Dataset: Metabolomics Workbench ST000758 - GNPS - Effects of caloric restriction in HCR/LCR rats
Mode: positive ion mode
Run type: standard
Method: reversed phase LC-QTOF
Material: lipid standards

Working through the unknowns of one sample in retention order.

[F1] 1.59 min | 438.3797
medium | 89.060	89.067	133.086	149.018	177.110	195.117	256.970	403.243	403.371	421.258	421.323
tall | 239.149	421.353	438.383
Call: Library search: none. No confident formula. Precursor loses NH3 to 421.353. Small ions: 89.060 C4H9O2+.

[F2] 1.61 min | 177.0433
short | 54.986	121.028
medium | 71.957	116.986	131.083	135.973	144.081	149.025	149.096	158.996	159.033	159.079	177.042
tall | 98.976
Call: Likely metal adduct ion.

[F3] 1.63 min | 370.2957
short | 89.060	325.284
medium | 71.088	85.104	88.111	121.065 [C8H9O+]	165.091 [C10H13O2+]	267.976	317.281	335.304	352.314	353.267 [C21H37O4+ (loss of NH3)]
tall | 227.128 [C12H19O4+ (loss of C9H21N)]	370.297 [C21H40NO4+ precursor]
Call: Tentative composition C21H40NO4+. This spectrum alone may not be enough to confirm it.

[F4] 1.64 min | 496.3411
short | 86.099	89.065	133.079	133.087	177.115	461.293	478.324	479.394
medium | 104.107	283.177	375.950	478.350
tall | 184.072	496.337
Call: The ion is C24H51NO7P+. May be an in-source fragment.

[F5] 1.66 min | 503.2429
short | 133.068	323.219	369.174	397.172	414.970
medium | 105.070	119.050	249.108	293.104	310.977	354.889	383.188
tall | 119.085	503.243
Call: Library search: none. No confident formula. Small ions: 119.085 C9H11+, 105.070 C8H9+.

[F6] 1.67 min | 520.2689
short | 119.050	133.065	293.102	397.166
medium | 105.070 [C8H9+]	119.086 [C9H11+]	249.113 [C14H17O4+]	369.169 [C22H25O5+ (loss of C9H13NO)]	383.186 [C23H27O5+ (loss of C8H11NO)]	520.270 [C31H38NO6+ precursor]
tall | 503.243 [C31H35O6+ (loss of NH3)]
Call: Tentative composition C31H38NO6+.

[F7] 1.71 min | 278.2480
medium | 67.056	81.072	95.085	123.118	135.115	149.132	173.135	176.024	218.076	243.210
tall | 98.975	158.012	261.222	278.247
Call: Tentative composition C18H32NO+.

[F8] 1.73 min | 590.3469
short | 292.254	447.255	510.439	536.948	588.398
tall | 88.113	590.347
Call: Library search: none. Ranked ion formulas (unconfirmed): C36H48NO6+, score 0.19. Small ions: 88.113 C5H14N+.
